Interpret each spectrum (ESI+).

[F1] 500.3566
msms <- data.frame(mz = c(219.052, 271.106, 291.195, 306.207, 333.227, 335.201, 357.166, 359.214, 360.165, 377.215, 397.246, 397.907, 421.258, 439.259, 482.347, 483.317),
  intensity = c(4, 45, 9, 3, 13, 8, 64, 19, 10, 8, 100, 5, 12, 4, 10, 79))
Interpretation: Composition C27H50NO7+; not identified further. This scan alone may not settle the call. Elutes at 1030 s.

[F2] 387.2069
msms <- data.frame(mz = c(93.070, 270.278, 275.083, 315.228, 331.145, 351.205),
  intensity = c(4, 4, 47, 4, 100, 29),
  label = c(NA, NA, "C16H16ClO2+ loss of C8H16", "C21H31O2+ loss of C3HCl", "C20H24ClO2+ loss of C4H8", NA))
Interpretation: Likely formula C24H31ClO2 ([M+H]+, ion C24H32ClO2+). Likely class: Prenol lipids. Estimated probability 0.75. Elutes at 1030 s.
Ranked candidates for C24H31ClO2 [M+H]+: CC(C)(C)C1=CC(=C2C=C(C(C)(C)C)C(=O)C(C(C)(C)C)=C2)C=C(Cl)C1=O: 45% | none of these: 55%

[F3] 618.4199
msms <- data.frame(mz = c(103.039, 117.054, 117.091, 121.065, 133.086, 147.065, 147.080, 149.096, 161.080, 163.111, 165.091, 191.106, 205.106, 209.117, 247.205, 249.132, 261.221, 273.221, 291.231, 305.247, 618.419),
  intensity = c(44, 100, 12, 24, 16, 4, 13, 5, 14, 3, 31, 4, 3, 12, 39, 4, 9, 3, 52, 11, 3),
  label = c("C4H7O3+", "C5H9O3+", "C6H13O2+", "C8H9O+", "C6H13O3+", "C6H11O4+", "C10H11O+", "C10H13O+", "C7H13O4+", NA, "C10H13O2+", "C12H15O2+", NA, "C12H17O3+", "C17H27O+", "C11H21O6+", "C18H29O+", NA, "C19H31O2+", "C20H33O2+", "C32H60NO10+ (precursor)"))
Interpretation: [M+NH4]+ of C32H56O10; a weak lead is CCCCCCCCCc1ccc(OCCOCCOCCOCCOCCOCCOCCOCC(=O)OC)cc1 or something close to it. Estimated probability 0.52. Elutes at 1031 s.
Ranked candidates for C32H56O10 [M+NH4]+: CCCCCCCCCc1ccc(OCCOCCOCCOCCOCCOCCOCCOCC(=O)OC)cc1: 35% | CCCCCCCCCc1ccc(OCCOCCOCCOCCOCCOCCOCCOCCC(=O)O)cc1: 23% | none of these: 42%

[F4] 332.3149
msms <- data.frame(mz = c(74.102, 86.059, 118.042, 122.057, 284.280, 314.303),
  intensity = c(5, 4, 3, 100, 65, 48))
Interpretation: Composition C19H42NO3+; not identified further. Some main peaks are unassigned, so the spectrum may be mixed. Elutes at 1035 s.

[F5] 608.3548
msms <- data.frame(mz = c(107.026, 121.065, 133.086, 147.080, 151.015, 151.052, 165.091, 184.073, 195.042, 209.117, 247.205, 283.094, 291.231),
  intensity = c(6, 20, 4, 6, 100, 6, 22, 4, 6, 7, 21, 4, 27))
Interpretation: Candidate ion formulas, none certain: C29H55NO10P+ (100% of fragment height). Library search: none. Elutes at 1038 s.

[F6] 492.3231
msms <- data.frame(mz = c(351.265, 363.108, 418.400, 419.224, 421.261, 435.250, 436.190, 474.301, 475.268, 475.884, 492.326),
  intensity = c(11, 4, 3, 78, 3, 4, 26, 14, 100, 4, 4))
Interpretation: Ion formula probably C28H47NO4P+. This scan alone may not settle the call. Some main peaks are unassigned, so the spectrum may be mixed. Elutes at 1048 s.

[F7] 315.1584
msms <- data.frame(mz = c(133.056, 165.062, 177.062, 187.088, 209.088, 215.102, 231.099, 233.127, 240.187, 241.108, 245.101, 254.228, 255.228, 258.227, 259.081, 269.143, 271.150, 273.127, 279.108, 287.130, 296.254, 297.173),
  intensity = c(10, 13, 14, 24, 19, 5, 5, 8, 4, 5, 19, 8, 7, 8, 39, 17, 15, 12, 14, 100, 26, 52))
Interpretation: Ion formula probably C19H23O4+. This scan alone may not settle the call. Elutes at 1055 s.

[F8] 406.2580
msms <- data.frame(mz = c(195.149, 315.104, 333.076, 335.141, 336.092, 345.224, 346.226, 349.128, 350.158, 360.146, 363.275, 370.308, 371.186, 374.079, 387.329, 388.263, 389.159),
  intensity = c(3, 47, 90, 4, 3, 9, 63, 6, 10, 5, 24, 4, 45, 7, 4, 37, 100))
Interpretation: Ion formula probably C23H36NO5+. This scan alone may not settle the call. Some main peaks are unassigned, so the spectrum may be mixed. Elutes at 1057 s.

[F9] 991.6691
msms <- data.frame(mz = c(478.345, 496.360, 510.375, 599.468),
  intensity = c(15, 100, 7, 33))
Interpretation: Ion formula probably C48H101N2O14P2+. This scan alone may not settle the call. Estimated probability 0.81. Elutes at 1060 s.

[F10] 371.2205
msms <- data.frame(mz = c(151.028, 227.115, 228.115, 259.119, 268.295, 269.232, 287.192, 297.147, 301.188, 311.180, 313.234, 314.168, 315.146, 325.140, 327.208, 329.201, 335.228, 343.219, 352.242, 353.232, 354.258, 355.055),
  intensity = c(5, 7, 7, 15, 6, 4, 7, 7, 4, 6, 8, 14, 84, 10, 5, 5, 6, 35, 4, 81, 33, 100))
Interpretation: Ion formula probably C23H31O4+. This scan alone may not settle the call. Some main peaks are unassigned, so the spectrum may be mixed. Elutes at 1062 s.

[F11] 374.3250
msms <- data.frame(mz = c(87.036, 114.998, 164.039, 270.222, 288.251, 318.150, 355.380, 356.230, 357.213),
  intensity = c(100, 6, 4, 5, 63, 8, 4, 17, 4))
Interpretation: Ion formula probably C21H44NO4+. This scan alone may not settle the call. Some main peaks are unassigned, so the spectrum may be mixed. Elutes at 1063 s.

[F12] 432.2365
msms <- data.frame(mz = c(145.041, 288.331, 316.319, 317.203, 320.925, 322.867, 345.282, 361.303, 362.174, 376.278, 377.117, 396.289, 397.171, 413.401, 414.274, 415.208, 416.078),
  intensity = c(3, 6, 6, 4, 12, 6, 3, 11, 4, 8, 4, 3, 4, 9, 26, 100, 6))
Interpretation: Precursor loses NH3 to 415.208. Candidate ion formulas, none certain: C19H34N3O8+ (31% of fragment height). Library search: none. Elutes at 1068 s.

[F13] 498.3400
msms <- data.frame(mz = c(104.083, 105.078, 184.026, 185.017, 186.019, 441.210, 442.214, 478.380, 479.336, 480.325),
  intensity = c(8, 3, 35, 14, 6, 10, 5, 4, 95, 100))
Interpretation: Ion formula probably C27H48NO7+. This scan alone may not settle the call. Some main peaks are unassigned, so the spectrum may be mixed. Elutes at 1079 s.

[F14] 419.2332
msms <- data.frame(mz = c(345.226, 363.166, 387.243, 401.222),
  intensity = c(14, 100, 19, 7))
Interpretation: Ion formula probably C24H36O4P+. Possibly formed in the source. Some main peaks are unassigned, so the spectrum may be mixed. Elutes at 1082 s.

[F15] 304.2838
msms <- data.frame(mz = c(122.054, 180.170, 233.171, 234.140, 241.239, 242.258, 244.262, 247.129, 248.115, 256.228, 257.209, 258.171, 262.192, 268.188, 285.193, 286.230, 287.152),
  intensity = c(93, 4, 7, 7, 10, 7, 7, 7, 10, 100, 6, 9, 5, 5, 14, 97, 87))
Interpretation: Ion formula probably C17H38NO3+. This scan alone may not settle the call. Some main peaks are unassigned, so the spectrum may be mixed. Elutes at 1087 s.

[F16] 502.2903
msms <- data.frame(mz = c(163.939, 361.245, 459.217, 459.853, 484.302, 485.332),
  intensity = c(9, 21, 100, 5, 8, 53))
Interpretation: Composition C23H46NNaO7P+; not identified further. This scan alone may not settle the call. Some main peaks are unassigned, so the spectrum may be mixed. Elutes at 1088 s.

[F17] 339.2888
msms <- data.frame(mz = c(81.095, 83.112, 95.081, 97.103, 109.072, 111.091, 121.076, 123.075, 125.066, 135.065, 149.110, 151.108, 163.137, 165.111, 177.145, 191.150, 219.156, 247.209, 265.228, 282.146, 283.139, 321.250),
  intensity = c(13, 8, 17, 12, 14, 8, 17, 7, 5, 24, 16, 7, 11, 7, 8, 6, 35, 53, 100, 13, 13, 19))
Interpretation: Ion formula probably C21H39O3+. This scan alone may not settle the call. Some main peaks are unassigned, so the spectrum may be mixed. Elutes at 1092 s.

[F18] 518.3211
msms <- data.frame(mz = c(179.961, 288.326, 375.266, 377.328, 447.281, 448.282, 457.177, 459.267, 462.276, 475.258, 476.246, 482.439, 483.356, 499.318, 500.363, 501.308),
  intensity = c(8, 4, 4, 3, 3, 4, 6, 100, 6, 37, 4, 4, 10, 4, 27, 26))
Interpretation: A weak lead: LPC 16:0, C24H50NO7P, [M+Na]+. This scan alone may not settle the call. Estimated probability 0.54. Elutes at 1092 s.

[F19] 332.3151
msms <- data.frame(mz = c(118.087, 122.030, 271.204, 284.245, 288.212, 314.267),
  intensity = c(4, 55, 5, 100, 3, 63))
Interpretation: Composition C19H42NO3+; not identified further. This scan alone may not settle the call. Some main peaks are unassigned, so the spectrum may be mixed. Elutes at 1096 s.

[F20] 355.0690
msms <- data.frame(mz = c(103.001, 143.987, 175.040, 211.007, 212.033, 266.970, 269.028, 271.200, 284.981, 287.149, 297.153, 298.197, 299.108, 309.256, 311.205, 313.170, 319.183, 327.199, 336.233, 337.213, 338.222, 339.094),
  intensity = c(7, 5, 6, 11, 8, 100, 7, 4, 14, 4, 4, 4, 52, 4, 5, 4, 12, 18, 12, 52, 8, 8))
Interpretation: Likely siloxane background ion. This scan alone may not settle the call. Estimated probability 0.93. Elutes at 1098 s.

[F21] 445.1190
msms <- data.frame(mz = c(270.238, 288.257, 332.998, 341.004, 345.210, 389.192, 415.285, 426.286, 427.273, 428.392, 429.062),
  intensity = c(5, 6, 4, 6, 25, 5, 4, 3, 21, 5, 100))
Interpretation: Likely siloxane background ion. This scan alone may not settle the call. Estimated probability 0.93. Elutes at 1100 s.

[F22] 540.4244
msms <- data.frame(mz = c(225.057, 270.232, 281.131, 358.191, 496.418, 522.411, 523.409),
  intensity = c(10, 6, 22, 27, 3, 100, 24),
  label = c(NA, NA, NA, NA, NA, "C31H56NO5+ loss of H2O", NA))
Interpretation: Ion formula probably C31H58NO6+. This scan alone may not settle the call. Estimated probability 0.72. Elutes at 1104 s.

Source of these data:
Sample origin: Homo sapiens
Instrument: LTQ Orbitrap Velos
Preparation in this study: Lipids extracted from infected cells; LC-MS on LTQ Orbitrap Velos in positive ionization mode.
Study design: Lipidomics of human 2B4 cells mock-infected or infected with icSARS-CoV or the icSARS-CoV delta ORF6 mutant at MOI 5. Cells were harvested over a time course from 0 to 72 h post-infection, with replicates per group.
Sample: method: lipidomics, positive ionization, LTQ Orbitrap Velos; strain: 2B4; material: cells; dose: MOI 5; treatment: mock infection; time: 60 h post-infection
Study: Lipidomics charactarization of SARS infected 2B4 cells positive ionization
Keywords: proteomics
